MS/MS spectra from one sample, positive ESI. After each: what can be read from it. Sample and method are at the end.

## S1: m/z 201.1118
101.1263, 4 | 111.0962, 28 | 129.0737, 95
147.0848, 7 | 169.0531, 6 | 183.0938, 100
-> Best ion formula, uncertain: C10H17O4+. This scan alone may not settle the call. Much of the strong signal is not assigned to this ion. tR 382 s.

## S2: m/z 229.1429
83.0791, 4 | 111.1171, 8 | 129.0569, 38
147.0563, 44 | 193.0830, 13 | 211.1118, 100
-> Ion formula C12H21O4+; adduct and structure open. This scan alone may not settle the call. Much of the strong signal is not assigned to this ion. tR 383 s.

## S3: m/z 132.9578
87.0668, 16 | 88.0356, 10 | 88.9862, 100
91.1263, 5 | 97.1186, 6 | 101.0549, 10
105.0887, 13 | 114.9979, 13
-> Reads as inorganic or metal-containing ion. This scan alone may not settle the call. (p = 0.67). tR 383 s.

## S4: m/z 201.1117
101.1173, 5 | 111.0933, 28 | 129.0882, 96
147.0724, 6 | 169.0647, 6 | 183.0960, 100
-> Best ion formula, uncertain: C10H17O4+. This scan alone may not settle the call. Much of the strong signal is not assigned to this ion. tR 383 s.

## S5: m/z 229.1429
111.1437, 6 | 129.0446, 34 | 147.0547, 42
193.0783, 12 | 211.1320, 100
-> Best ion formula, uncertain: C12H21O4+. This scan alone may not settle the call. (p = 0.88). tR 384 s.
Annotated peaks: 211.1320 C12H19O3+ (loss of H2O)

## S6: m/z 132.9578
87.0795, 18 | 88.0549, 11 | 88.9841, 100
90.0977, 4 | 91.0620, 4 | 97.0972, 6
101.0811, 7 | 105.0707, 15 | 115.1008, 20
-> Reads as inorganic or metal-containing ion. This scan alone may not settle the call. (p = 0.68). tR 384 s.

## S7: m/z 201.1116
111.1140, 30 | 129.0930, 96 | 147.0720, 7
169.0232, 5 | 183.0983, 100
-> Best ion formula, uncertain: C10H17O4+. This scan alone may not settle the call. Much of the strong signal is not assigned to this ion. tR 385 s.

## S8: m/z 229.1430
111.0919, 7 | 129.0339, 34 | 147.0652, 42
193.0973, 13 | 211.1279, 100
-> Best ion formula, uncertain: C12H21O4+. This scan alone may not settle the call. Much of the strong signal is not assigned to this ion. tR 385 s.

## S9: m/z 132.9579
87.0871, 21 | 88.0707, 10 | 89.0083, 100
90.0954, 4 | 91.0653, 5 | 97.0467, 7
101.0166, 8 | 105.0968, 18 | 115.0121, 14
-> Reads as inorganic or metal-containing ion. This scan alone may not settle the call. (p = 0.66). tR 385 s.

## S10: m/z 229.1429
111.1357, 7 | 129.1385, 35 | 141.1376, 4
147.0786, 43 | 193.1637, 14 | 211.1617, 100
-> Best ion formula, uncertain: C12H21O4+. This scan alone may not settle the call. Much of the strong signal is not assigned to this ion. tR 387 s.

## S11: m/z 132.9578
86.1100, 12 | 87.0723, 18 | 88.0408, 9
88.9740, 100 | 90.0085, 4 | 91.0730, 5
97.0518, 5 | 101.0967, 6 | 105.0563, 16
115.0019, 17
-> Reads as inorganic or metal-containing ion. This scan alone may not settle the call. (p = 0.72). tR 387 s.

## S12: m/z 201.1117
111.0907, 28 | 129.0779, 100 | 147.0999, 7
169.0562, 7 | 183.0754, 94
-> Best ion formula, uncertain: C10H17O4+. This scan alone may not settle the call. Much of the strong signal is not assigned to this ion. tR 387 s.

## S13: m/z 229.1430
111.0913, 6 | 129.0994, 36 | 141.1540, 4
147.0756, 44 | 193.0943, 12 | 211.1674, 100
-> Best ion formula, uncertain: C12H21O4+. This scan alone may not settle the call. Much of the strong signal is not assigned to this ion. tR 388 s.

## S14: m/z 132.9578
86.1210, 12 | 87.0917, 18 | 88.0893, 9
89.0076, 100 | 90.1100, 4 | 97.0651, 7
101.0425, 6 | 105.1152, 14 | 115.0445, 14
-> Reads as inorganic or metal-containing ion. This scan alone may not settle the call. (p = 0.64). tR 388 s.

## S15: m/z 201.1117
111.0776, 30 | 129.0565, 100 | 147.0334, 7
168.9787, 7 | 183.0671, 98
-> Best ion formula, uncertain: C10H17O4+. This scan alone may not settle the call. Much of the strong signal is not assigned to this ion. tR 388 s.

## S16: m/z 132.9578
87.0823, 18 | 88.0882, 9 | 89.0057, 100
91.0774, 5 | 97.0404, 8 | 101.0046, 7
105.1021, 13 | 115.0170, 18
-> Reads as inorganic or metal-containing ion. This scan alone may not settle the call. (p = 0.55). tR 389 s.

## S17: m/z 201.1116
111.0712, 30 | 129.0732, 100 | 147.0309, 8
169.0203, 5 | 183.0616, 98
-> Best ion formula, uncertain: C10H17O4+. This scan alone may not settle the call. Much of the strong signal is not assigned to this ion. tR 389 s.

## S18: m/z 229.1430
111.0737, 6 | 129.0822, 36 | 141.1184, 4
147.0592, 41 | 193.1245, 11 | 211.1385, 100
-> Best ion formula, uncertain: C12H21O4+. This scan alone may not settle the call. Much of the strong signal is not assigned to this ion. tR 390 s.

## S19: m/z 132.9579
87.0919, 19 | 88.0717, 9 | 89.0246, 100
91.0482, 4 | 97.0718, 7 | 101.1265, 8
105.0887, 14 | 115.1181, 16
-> Reads as inorganic or metal-containing ion. This scan alone may not settle the call. (p = 0.70). tR 390 s.

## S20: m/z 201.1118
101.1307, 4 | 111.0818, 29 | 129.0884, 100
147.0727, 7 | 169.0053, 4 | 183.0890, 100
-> Best ion formula, uncertain: C10H17O4+. This scan alone may not settle the call. Much of the strong signal is not assigned to this ion. tR 390 s.

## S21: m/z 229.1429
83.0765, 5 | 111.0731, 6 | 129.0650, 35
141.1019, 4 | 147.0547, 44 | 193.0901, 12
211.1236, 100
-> Ion formula C12H21O4+; adduct and structure open. This scan alone may not settle the call. Much of the strong signal is not assigned to this ion. tR 391 s.

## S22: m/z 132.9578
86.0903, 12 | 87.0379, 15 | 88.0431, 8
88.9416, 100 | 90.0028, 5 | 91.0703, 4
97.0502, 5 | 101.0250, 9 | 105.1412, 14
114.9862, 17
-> Reads as inorganic or metal-containing ion. This scan alone may not settle the call. (p = 0.64). tR 391 s.

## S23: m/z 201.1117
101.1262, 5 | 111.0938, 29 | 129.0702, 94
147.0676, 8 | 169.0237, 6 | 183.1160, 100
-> Best ion formula, uncertain: C10H17O4+. This scan alone may not settle the call. Much of the strong signal is not assigned to this ion. tR 392 s.

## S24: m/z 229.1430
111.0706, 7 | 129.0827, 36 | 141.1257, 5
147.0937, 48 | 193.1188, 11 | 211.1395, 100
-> Best ion formula, uncertain: C12H21O4+. This scan alone may not settle the call. Much of the strong signal is not assigned to this ion. tR 392 s.

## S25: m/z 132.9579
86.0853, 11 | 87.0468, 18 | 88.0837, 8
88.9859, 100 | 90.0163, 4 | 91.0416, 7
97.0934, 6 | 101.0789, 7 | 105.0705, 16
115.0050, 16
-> Reads as inorganic or metal-containing ion. This scan alone may not settle the call. (p = 0.73). tR 393 s.

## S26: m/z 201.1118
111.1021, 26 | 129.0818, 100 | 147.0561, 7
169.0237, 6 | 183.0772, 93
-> Best ion formula, uncertain: C10H17O4+. This scan alone may not settle the call. Much of the strong signal is not assigned to this ion. tR 393 s.

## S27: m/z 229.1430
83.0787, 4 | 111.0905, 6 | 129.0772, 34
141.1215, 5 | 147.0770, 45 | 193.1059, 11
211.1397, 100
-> Best ion formula, uncertain: C12H21O4+. This scan alone may not settle the call. Much of the strong signal is not assigned to this ion. tR 393 s.

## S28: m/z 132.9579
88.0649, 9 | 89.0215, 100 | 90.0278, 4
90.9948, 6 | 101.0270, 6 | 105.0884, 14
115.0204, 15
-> Reads as inorganic or metal-containing ion. This scan alone may not settle the call. (p = 0.74). tR 394 s.

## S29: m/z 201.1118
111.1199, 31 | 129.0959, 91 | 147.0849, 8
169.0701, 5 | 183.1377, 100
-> Best ion formula, uncertain: C10H17O4+. This scan alone may not settle the call. Much of the strong signal is not assigned to this ion. tR 394 s.

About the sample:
Organism or sample type: Homo sapiens
Instrument: LTQ Orbitrap Velos (Thermo Scientific)
Material: maternal plasma
Title: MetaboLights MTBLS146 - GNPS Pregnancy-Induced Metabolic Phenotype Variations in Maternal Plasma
Keywords: Homo sapiens
